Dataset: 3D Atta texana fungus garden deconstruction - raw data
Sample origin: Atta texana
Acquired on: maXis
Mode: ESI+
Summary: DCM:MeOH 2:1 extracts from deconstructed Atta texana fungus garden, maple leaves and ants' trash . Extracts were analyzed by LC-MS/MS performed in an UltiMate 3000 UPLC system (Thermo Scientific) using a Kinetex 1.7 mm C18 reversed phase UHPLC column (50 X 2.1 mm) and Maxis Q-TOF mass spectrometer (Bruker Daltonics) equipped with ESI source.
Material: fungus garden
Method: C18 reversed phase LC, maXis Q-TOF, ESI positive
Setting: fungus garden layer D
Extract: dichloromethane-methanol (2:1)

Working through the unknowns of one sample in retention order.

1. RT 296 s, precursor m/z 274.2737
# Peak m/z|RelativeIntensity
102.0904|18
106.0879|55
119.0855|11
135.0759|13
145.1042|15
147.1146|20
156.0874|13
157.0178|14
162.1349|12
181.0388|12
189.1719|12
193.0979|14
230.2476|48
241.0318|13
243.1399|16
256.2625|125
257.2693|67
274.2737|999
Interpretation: Ion formula C16H36NO2+; adduct and structure open.

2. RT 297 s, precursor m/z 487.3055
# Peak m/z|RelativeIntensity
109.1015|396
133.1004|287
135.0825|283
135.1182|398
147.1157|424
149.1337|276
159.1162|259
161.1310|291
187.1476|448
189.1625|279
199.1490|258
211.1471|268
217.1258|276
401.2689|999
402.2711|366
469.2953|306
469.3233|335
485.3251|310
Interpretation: Ion formula C29H43O6+; adduct and structure open.

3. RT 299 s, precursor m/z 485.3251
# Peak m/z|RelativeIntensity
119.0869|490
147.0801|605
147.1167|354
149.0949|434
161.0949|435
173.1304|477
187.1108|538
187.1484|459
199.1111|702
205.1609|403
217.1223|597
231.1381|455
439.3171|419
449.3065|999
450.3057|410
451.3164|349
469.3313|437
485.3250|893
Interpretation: Likely formula C30H44O5 ([M+H]+, ion C30H45O5+). Estimated probability 0.73.
Peak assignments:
- m/z 147.0801 C10H11O+
- m/z 187.1108 C13H15O+
- m/z 187.1484 C14H19+
- m/z 199.1111 C14H15O+
- m/z 217.1223 C14H17O2+
- m/z 231.1381 C15H19O2+
- m/z 449.3065 C30H41O3+ (2 H2O lost)
- m/z 485.3250 C30H45O5+ precursor

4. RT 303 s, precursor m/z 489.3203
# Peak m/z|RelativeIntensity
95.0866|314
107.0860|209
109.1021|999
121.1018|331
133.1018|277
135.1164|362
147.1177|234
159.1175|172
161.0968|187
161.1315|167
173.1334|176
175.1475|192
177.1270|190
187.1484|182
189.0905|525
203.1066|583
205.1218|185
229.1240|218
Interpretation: Tentative composition C29H45O6+. Estimated probability 0.59.
Candidates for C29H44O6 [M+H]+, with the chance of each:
- 0.19 CC1(C)CCC2(C(=O)O)CCC3=C(CCC4C3(C)CCC3C4(C)CC(O)C(O)C3(C)C(=O)O)C2C1
- 0.03 antcin K, C=C(CCC(C)C1CCC2C3=C(C(=O)CC21C)C1(C)CCC(O)C(C)(O)C1CC3O)C(C)C(=O)O
- 0.78 not listed
Peak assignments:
- m/z 107.0860 C8H11+
- m/z 159.1175 C12H15+
- m/z 161.0968 C11H13O+
- m/z 161.1315 C12H17+
- m/z 175.1475 C13H19+
- m/z 177.1270 C12H17O+
- m/z 187.1484 C14H19+
- m/z 189.0905 C12H13O2+
- m/z 203.1066 C13H15O2+
- m/z 205.1218 C13H17O2+

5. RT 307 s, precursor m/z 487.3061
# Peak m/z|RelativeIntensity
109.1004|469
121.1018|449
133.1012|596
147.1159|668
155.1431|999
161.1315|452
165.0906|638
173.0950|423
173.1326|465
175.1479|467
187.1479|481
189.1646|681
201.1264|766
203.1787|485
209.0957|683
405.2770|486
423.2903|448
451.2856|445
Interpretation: Tentative composition C29H43O6+. A better scan would help confirm this. Estimated probability 0.87.
Peak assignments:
- m/z 109.1004 C8H13+
- m/z 155.1431 C10H19O+
- m/z 161.1315 C12H17+
- m/z 165.0906 C10H13O2+
- m/z 173.0950 C12H13O+
- m/z 173.1326 C13H17+
- m/z 175.1479 C13H19+
- m/z 187.1479 C14H19+
- m/z 201.1264 C14H17O+
- m/z 203.1787 C15H23+
- m/z 209.0957 C15H13O+
- m/z 405.2770 C28H37O2+ (CH6O4 lost)
- m/z 423.2903 C28H39O3+ (CH2O2 + H2O lost)
- m/z 451.2856 C29H39O4+ (2 H2O lost)

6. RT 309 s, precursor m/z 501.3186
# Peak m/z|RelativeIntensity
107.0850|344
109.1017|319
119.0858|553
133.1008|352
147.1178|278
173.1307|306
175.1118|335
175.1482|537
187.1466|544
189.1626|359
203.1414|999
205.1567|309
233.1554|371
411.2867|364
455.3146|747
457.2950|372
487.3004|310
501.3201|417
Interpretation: Ion formula C30H45O6+; adduct and structure open. A better scan would help confirm this. Estimated probability 0.90.
Peak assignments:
- m/z 107.0850 C8H11+
- m/z 109.1017 C8H13+
- m/z 119.0858 C9H11+
- m/z 175.1118 C12H15O+
- m/z 175.1482 C13H19+
- m/z 455.3146 C29H43O4+ (CH2O2 lost)
- m/z 457.2950 C28H41O5+ (C2H4O lost)
- m/z 501.3201 C30H45O6+ precursor

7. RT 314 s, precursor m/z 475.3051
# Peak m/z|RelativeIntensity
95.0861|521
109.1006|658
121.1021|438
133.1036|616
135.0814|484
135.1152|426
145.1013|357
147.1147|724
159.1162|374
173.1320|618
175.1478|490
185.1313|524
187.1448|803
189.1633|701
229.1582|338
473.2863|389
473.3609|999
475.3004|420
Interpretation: Tentative composition C28H43O6+.

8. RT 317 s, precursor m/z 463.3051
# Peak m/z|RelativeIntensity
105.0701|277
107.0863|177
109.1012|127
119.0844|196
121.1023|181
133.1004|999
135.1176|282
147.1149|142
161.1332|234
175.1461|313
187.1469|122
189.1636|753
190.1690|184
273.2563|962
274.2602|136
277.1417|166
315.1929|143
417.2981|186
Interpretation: Tentative composition C27H43O6+. Estimated probability 0.81.
Peak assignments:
- m/z 105.0701 C8H9+
- m/z 107.0863 C8H11+
- m/z 109.1012 C8H13+
- m/z 161.1332 C12H17+
- m/z 189.1636 C14H21+
- m/z 273.2563 C20H33+ (C7H10O6 lost)
- m/z 277.1417 C16H21O4+ (C11H22O2 lost)
- m/z 417.2981 C26H41O4+ (CH2O2 lost)

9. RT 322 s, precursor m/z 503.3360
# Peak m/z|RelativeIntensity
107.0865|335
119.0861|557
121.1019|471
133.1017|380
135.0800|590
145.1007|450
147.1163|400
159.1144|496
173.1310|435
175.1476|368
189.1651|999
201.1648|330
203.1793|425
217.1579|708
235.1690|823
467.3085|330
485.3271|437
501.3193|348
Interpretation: Likely formula C30H46O6 ([M+H]+, ion C30H47O6+). Estimated probability 0.75.
Peak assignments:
- m/z 119.0861 C9H11+
- m/z 135.0800 C9H11O+
- m/z 175.1476 C13H19+
- m/z 203.1793 C15H23+
- m/z 217.1579 C15H21O+
- m/z 235.1690 C15H23O2+
- m/z 485.3271 C30H45O5+ (H2O lost)

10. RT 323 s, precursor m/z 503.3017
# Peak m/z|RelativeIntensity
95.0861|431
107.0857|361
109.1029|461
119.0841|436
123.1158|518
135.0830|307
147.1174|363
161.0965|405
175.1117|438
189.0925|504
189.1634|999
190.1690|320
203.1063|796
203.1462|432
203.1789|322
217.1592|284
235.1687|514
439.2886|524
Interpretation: Tentative composition C29H43O7+. Estimated probability 0.68.
Peak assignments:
- m/z 95.0861 C7H11+
- m/z 107.0857 C8H11+
- m/z 123.1158 C9H15+
- m/z 161.0965 C11H13O+
- m/z 175.1117 C12H15O+
- m/z 189.1634 C14H21+
- m/z 203.1063 C13H15O2+
- m/z 203.1789 C15H23+
- m/z 217.1592 C15H21O+
- m/z 235.1687 C15H23O2+

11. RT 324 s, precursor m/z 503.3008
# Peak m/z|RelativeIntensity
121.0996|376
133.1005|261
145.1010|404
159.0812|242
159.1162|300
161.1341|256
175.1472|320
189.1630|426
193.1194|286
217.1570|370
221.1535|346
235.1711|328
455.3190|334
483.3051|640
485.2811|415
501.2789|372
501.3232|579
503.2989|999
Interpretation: Ion formula C29H43O7+; adduct and structure open. A better scan would help confirm this.

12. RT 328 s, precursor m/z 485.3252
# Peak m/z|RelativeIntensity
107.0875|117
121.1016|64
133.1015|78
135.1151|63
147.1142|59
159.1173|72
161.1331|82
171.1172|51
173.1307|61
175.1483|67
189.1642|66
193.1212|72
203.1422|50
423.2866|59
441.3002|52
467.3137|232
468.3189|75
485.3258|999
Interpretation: Ion formula C30H45O5+; adduct and structure open.

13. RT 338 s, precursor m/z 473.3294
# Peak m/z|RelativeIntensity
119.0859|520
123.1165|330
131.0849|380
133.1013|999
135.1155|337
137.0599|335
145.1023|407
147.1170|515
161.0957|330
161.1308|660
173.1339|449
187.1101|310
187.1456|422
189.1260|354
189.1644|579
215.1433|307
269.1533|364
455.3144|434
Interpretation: Low-mass fragments fit 131.0849 C10H11+, 123.1165 C9H15+, 119.0859 C9H11+. No formula scored well. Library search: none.

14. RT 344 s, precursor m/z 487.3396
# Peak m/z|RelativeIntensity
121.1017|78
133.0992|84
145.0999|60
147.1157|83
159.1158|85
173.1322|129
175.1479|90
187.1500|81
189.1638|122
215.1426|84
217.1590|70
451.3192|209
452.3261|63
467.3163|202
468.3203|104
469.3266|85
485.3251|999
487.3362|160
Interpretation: Likely formula C30H46O5 ([M+H]+, ion C30H47O5+).

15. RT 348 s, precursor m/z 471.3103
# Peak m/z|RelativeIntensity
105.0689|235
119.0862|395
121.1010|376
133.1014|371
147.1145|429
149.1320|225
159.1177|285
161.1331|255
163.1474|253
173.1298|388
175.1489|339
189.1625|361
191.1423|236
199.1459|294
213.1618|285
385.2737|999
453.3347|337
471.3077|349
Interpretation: Ion formula C29H43O5+; adduct and structure open.

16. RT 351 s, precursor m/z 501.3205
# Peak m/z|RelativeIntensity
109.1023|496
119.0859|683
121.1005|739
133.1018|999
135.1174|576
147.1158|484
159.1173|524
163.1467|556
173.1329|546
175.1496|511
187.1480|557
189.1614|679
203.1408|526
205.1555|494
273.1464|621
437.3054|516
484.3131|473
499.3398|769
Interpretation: Ion formula C30H45O6+; adduct and structure open.

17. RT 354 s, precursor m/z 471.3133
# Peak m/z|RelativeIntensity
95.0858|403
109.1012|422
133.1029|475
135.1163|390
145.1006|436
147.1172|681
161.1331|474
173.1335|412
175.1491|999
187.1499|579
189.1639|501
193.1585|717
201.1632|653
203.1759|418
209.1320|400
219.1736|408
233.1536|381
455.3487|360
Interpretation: Low-mass fragments fit 161.1331 C12H17+, 109.1012 C8H13+, 95.0858 C7H11+. No formula scored well. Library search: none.

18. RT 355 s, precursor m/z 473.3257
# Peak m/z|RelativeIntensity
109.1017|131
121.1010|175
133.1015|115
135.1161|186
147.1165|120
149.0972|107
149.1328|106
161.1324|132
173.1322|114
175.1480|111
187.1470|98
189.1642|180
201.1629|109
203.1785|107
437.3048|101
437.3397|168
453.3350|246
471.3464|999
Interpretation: Likely formula C29H44O5 ([M+H]+, ion C29H45O5+). Estimated probability 0.78.
Peak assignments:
- m/z 109.1017 C8H13+
- m/z 149.1328 C11H17+
- m/z 161.1324 C12H17+
- m/z 173.1322 C13H17+
- m/z 175.1480 C13H19+
- m/z 187.1470 C14H19+
- m/z 189.1642 C14H21+
- m/z 201.1629 C15H21+
- m/z 203.1785 C15H23+
- m/z 437.3048 C29H41O3+ (2 H2O lost)

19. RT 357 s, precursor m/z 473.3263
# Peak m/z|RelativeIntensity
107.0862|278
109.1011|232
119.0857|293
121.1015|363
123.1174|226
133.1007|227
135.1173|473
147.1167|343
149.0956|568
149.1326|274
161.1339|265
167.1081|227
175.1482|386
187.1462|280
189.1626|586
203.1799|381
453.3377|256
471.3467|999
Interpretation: Likely formula C29H44O5 ([M+H]+, ion C29H45O5+). Estimated probability 0.78.
Peak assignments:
- m/z 107.0862 C8H11+
- m/z 109.1011 C8H13+
- m/z 119.0857 C9H11+
- m/z 123.1174 C9H15+
- m/z 149.0956 C10H13O+
- m/z 149.1326 C11H17+
- m/z 175.1482 C13H19+
- m/z 189.1626 C14H21+
- m/z 203.1799 C15H23+

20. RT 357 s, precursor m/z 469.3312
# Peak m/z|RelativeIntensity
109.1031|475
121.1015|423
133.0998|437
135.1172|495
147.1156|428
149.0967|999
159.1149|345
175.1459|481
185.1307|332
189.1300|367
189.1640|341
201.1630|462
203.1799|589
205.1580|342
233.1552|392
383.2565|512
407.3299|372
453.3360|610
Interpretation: Ion formula C30H45O4+; adduct and structure open.

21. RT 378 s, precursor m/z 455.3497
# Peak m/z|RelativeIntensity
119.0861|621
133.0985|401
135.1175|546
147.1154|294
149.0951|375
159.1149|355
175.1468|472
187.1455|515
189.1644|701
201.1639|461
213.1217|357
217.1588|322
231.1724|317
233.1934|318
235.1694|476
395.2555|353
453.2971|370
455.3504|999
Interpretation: Tentative composition C30H47O3+.

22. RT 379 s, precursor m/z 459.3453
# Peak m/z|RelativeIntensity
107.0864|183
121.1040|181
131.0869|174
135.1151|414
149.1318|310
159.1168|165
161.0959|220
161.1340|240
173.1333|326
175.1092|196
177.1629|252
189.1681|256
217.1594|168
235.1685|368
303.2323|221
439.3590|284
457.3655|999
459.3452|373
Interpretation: Tentative composition C29H47O4+.

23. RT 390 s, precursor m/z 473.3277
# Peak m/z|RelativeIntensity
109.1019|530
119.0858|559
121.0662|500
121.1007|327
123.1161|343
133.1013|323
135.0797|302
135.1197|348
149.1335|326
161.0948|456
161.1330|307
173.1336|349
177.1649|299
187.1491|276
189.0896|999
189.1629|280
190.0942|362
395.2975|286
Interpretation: Tentative composition C29H45O5+.

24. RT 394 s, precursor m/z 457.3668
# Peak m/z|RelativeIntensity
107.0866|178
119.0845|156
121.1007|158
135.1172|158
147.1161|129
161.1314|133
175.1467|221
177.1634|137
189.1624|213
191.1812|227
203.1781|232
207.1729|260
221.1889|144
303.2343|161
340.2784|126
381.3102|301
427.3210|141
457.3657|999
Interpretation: Ion formula C30H49O3+; adduct and structure open. A better scan would help confirm this.

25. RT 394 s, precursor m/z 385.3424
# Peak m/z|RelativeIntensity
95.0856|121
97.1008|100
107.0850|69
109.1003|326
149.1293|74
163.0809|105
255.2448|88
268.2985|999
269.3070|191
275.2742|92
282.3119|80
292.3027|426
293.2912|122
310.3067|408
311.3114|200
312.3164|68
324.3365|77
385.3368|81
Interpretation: Tentative composition C22H45N2O3+. A better scan would help confirm this. Estimated probability 0.82.
Peak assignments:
- m/z 95.0856 C7H11+
- m/z 97.1008 C7H13+
- m/z 107.0850 C8H11+
- m/z 109.1003 C8H13+
- m/z 149.1293 C6H17N2O2+
- m/z 268.2985 C18H38N+ (C4H7NO3 lost)
- m/z 275.2742 C20H35+ (C2H10N2O3 lost)
